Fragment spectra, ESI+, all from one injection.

{"Spectrum": "S1", "SelectedIonMz": 332.2071, "Z": "1+", "mz_array": [55.0546,57.0702,69.0335,69.0701,70.0653,72.0810,74.0600,81.0338,84.0445,84.0810,85.0286,86.0965,87.0999,90.0551,102.0552,107.0491,113.0598,127.0391,128.0706,129.1023,130.0863,132.1023,136.0616,145.0498,155.0820,173.0923,185.1654,187.1079,201.0876,203.1400,213.1603,215.1034,215.1395,243.1342,314.0854,314.1711], "intensity_array": [2,3,1,8,10,20,1,2,15,6,11,100,2,9,7,3,4,1,3,1,1,7,2,3,5,4,8,8,15,1,5,3,17,24,9,1], "annotation": ["","","","C5H9+","C4H8N+","C4H10N+","","","C4H6NO+","C5H10N+","C4H5O2+","C5H12N+","","C3H8NO2+","C4H8NO2+","","C6H9O2+","","","","","C6H14NO2+","","","","","","","","","","","","","",""]}
Interpretation: Likely formula C16H29NO6 ([M+H]+, ion C16H30NO6+). A better scan would help confirm this. Confidence 0.76. Observed at 1.6 min.
Structure candidates for C16H29NO6 [M+H]+, most likely first: 0.12 3-hydroxyundecanoyl glutamic acid, CCCCCCCCC(O)CC(=O)NC(CCC(=O)O)C(=O)O (in silico); 0.88 other

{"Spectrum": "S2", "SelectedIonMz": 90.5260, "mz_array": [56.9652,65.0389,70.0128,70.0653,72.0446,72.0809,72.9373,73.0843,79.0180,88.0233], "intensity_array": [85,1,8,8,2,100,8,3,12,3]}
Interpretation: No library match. Formula: undetermined. Observed at 1.6 min.

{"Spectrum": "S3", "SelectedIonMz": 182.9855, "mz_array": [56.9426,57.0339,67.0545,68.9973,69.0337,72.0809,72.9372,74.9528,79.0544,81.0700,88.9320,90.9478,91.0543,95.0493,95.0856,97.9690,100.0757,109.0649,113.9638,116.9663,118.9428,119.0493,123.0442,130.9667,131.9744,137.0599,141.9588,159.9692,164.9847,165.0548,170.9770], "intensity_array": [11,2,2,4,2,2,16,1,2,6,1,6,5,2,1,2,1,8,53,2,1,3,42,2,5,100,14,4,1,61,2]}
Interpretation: Likely inorganic or metal-containing ion. Confidence 0.80. Observed at 1.6 min.

{"Spectrum": "S4", "SelectedIonMz": 247.1289, "Z": "1+", "mz_array": [56.0498,56.9651,61.0110,67.0545,69.0699,70.0290,70.0654,72.0809,74.0238,79.0544,81.0701,84.0447,84.0810,84.9598,86.0965,88.0394,93.0701,95.0855,102.0552,104.0530,107.0858,116.0708,120.0810,121.1013,130.0656,132.1021,135.1170,158.0603,160.0766,173.0488,201.1034,201.1241,203.0238,221.0342,229.1196,247.1304], "intensity_array": [12,10,6,8,7,21,25,19,21,6,9,5,8,7,100,10,8,8,6,10,7,19,7,9,5,28,8,10,5,5,11,50,5,5,5,24], "annotation": ["C3H6N+ (C7H13NO5 lost)","","","C5H7+ (C5H12N2O5 lost)","C5H9+ (C5H10N2O5 lost)","C3H4NO+ (C7H15NO4 lost)","C4H8N+ (C6H11NO5 lost)","C4H10N+ (C6H9NO5 lost)","C2H4NO2+ (C8H15NO3 lost)","C6H7+ (C4H12N2O5 lost)","C6H9+ (C4H10N2O5 lost)","C4H6NO+ (C6H13NO4 lost)","C5H10N+ (C5H9NO5 lost)","","C5H12N+ (C5H7NO5 lost)","C3H6NO2+ (C7H13NO3 lost)","C7H9+ (C3H10N2O5 lost)","C7H11+ (C3H8N2O5 lost)","C4H8NO2+ (C6H11NO3 lost)","","C8H11+ (C2H8N2O5 lost)","C5H10NO2+ (C5H9NO3 lost)","C8H10N+ (C2H9NO5 lost)","C9H13+ (CH6N2O5 lost)","C9H8N+ (CH11NO5 lost)","C6H14NO2+ (C4H5NO3 lost)","","C10H8NO+ (H11NO4 lost)","","","","C9H17N2O3+ (CH2O2 lost)","","","","C10H19N2O5+ (precursor)"]}
Interpretation: Likely formula C10H18N2O5 ([M+H]+, ion C10H19N2O5+). Likely class: Carboxylic acids and derivatives. Confidence 0.93. Observed at 1.6 min.
Structure candidates for C10H18N2O5 [M+H]+, most likely first: 0.30 Asp-Ile, CCC(C)C(NC(=O)C(N)CC(=O)O)C(=O)O; 0.18 aspartylleucine, CC(C)CC(NC(=O)C(N)CC(=O)O)C(=O)O; 0.52 other

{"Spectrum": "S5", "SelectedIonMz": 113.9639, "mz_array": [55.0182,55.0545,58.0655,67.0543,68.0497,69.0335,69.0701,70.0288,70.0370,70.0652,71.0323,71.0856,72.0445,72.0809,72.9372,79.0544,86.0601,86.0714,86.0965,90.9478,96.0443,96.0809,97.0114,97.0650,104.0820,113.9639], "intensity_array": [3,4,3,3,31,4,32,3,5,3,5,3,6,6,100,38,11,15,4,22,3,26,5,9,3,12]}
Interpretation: Reads as iron adduct ion (FeC2H4NO+). Confidence 0.97. Observed at 1.6 min.

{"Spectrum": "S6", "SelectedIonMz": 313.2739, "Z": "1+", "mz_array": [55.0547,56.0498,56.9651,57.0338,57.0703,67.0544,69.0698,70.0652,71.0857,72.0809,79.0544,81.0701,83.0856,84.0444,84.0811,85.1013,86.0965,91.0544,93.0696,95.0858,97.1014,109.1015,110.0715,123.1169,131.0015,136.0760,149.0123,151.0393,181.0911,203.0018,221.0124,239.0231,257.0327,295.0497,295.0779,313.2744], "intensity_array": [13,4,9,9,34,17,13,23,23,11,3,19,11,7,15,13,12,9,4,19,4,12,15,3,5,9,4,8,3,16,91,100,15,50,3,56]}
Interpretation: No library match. Formula: undetermined. Low-mass fragments fit 110.0715 C5H8N3+, 109.1015 C8H13+, 95.0858 C7H11+, 91.0544 C7H7+, 86.0965 C5H12N+, 85.1013 C6H13+, 84.0811 C5H10N+, 84.0444 C4H6NO+, 83.0856 C6H11+, 81.0701 C6H9+, 72.0809 C4H10N+, 71.0857 C5H11+, 70.0652 C4H8N+, 69.0698 C5H9+, 67.0544 C5H7+, 57.0703 C4H9+, 57.0338 C3H5O+, 55.0547 C4H7+. Observed at 1.6 min.

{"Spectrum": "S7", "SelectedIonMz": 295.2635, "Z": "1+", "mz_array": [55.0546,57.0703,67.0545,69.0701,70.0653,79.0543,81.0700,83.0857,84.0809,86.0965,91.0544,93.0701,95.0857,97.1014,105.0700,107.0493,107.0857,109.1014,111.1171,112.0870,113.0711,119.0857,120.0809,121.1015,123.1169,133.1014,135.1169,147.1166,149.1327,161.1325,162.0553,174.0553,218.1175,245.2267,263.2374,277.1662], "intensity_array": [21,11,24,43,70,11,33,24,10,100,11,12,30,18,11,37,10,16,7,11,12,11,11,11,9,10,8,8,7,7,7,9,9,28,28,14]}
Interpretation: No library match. Formula: undetermined. Losses from the precursor: CH4O to 263.2374. Low-mass fragments fit 149.1327 C11H17+, 135.1169 C10H15+, 123.1169 C9H15+, 121.1015 C9H13+, 111.1171 C8H15+, 109.1014 C8H13+, 107.0857 C8H11+, 97.1014 C7H13+, 95.0857 C7H11+, 93.0701 C7H9+, 91.0544 C7H7+, 86.0965 C5H12N+, 84.0809 C5H10N+, 83.0857 C6H11+, 81.0700 C6H9+, 79.0543 C6H7+, 70.0653 C4H8N+, 69.0701 C5H9+, 67.0545 C5H7+, 57.0703 C4H9+, 55.0546 C4H7+. Observed at 1.6 min.

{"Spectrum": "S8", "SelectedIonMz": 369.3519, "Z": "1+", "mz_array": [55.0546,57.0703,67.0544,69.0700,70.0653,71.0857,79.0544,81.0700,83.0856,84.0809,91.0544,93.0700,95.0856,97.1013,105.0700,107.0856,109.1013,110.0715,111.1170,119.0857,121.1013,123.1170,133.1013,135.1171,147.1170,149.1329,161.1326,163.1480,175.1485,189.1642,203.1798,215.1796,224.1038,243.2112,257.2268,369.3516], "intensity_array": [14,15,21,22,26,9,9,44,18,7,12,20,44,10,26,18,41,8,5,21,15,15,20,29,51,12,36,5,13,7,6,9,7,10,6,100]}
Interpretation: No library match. Formula: undetermined. Low-mass fragments fit 163.1480 C12H19+, 161.1326 C12H17+, 149.1329 C11H17+, 147.1170 C11H15+, 135.1171 C10H15+, 133.1013 C10H13+, 123.1170 C9H15+, 121.1013 C9H13+, 119.0857 C9H11+, 111.1170 C8H15+, 110.0715 C5H8N3+, 109.1013 C8H13+, 107.0856 C8H11+, 105.0700 C8H9+, 97.1013 C7H13+, 95.0856 C7H11+, 93.0700 C7H9+, 91.0544 C7H7+, 84.0809 C5H10N+, 83.0856 C6H11+, 81.0700 C6H9+, 79.0544 C6H7+, 71.0857 C5H11+, 70.0653 C4H8N+, 69.0700 C5H9+, 67.0544 C5H7+, 57.0703 C4H9+, 55.0546 C4H7+. Observed at 1.6 min.

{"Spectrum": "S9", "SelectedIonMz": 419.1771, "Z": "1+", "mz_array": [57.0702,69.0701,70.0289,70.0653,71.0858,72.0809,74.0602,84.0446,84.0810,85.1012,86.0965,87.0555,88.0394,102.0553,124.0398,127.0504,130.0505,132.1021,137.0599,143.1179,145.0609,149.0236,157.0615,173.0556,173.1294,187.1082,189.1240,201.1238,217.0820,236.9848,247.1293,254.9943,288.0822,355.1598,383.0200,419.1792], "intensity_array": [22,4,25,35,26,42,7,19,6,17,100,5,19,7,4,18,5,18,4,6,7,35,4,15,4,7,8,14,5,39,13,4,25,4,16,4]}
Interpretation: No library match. Formula: undetermined. Low-mass fragments fit 173.0556 C6H9N2O4+, 145.0609 C5H9N2O3+, 143.1179 C7H15N2O+, 132.1021 C6H14NO2+, 127.0504 C5H7N2O2+, 102.0553 C4H8NO2+, 88.0394 C3H6NO2+, 87.0555 C3H7N2O+, 86.0965 C5H12N+, 85.1012 C6H13+, 84.0810 C5H10N+, 84.0446 C4H6NO+, 74.0602 C3H8NO+, 72.0809 C4H10N+, 71.0858 C5H11+, 70.0653 C4H8N+, 70.0289 C3H4NO+, 57.0702 C4H9+. Observed at 1.6 min.

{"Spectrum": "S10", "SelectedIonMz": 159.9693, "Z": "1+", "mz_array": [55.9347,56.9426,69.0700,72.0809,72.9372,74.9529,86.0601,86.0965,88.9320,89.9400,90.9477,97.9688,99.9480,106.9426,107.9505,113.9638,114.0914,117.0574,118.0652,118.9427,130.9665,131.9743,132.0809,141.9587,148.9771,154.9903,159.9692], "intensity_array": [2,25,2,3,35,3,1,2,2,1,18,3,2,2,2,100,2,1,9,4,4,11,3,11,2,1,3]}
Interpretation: Likely inorganic or metal-containing ion. Confidence 0.80. Observed at 1.7 min.

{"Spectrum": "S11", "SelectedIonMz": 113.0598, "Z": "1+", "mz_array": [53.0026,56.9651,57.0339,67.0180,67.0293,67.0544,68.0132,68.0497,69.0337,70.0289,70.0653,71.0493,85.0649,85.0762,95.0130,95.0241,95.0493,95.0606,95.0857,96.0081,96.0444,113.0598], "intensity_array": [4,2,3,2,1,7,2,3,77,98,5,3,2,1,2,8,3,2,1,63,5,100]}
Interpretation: Tentative composition C6H9O2+. Possibly formed in the source. Observed at 1.7 min.

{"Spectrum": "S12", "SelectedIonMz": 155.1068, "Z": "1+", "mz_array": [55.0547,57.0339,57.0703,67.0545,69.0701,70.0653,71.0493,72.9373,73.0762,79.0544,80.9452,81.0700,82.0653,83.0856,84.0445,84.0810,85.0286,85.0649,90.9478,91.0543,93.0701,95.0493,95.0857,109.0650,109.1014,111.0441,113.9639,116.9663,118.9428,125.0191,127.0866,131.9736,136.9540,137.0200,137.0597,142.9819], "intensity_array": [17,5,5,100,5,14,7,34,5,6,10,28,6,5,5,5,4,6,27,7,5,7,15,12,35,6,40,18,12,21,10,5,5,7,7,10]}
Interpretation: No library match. Formula: undetermined. Losses from the precursor: CH2O2 to 109.1014, C2H6O to 109.0650, C2H4O2 to 95.0857. Low-mass fragments fit 127.0866 C6H11N2O+, 111.0441 C6H7O2+, 109.1014 C8H13+, 109.0650 C7H9O+, 95.0857 C7H11+, 95.0493 C6H7O+, 93.0701 C7H9+, 85.0649 C5H9O+, 84.0445 C4H6NO+, 83.0856 C6H11+, 82.0653 C5H8N+, 81.0700 C6H9+, 79.0544 C6H7+, 71.0493 C4H7O+, 67.0545 C5H7+, 57.0339 C3H5O+, 55.0547 C4H7+. Observed at 1.7 min.

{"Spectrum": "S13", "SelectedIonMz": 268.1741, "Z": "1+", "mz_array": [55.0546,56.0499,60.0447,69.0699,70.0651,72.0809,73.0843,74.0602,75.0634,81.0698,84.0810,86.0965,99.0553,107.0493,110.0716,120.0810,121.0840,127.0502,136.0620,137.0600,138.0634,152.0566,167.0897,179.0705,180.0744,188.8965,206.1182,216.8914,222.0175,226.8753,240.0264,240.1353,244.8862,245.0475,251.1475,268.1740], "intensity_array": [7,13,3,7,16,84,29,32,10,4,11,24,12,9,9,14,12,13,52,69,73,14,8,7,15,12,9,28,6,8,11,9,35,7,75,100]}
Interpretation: The ion is C14H23N2O3+. What was isolated is the M+1 isotope of that ion. Observed at 1.7 min.

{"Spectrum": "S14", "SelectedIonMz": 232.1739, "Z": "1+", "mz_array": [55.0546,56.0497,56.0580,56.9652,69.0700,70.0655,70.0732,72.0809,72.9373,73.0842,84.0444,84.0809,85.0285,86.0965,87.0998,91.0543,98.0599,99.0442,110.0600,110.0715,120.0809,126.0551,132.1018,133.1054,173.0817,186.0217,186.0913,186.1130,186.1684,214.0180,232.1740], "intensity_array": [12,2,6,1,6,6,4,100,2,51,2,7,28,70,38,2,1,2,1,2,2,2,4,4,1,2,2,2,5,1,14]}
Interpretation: [M+H]+ of C11H22N2O3; a weak lead is ValylIsoleucine, CCC(C)C(NC(=O)C(N)C(C)C)C(=O)O or something close to it. What was isolated is the M+1 isotope of that ion. Confidence 0.58. Observed at 1.7 min.

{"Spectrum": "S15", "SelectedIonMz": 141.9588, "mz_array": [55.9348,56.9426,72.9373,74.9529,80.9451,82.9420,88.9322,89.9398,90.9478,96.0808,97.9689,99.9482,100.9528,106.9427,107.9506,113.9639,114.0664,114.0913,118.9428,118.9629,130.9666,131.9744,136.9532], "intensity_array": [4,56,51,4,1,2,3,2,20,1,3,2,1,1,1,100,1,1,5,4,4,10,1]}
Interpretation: Likely inorganic or metal-containing ion. Confidence 0.80. Observed at 1.7 min.

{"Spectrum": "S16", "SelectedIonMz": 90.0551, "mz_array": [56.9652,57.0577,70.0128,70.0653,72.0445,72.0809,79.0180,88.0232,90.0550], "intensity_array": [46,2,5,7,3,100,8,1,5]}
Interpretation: The ion is C3H8NO2+. Much of the strong signal is not assigned to this ion. Observed at 1.8 min.

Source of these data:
Source: Mus musculus
Mass spectrometer: Q Exactive
Study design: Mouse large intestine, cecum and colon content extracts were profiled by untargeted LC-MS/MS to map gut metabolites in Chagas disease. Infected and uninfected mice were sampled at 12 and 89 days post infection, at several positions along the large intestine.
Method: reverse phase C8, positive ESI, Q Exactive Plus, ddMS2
Time: 12 days post infection
Material: colon contents
Treatment: uninfected control
Dataset: Mice GIMap Large-Intestine Positive
Repository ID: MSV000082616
